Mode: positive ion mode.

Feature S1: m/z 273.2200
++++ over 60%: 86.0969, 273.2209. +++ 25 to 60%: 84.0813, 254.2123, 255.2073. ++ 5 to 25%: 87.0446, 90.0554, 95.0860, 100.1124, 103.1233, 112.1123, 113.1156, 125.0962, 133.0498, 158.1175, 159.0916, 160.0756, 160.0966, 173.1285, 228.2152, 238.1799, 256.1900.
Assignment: Small ions: 95.0860 C7H11+. Formula: undetermined. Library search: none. Retention time: 2.6 min.

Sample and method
Species named by the depositors: Homo sapiens
Mass spectrometer: Q Exactive
Study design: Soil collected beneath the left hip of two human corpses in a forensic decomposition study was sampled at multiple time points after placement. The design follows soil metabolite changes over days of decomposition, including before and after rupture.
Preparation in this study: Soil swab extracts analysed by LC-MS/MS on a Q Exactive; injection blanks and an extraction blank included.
Health: post rupture
Setting: pine forest
Material: soil beneath corpse left hip
Treatment: corpse decomposition
Time: 14 days since placement
Project: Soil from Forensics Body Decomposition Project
Tags: Corpse, Swab, Decomposition
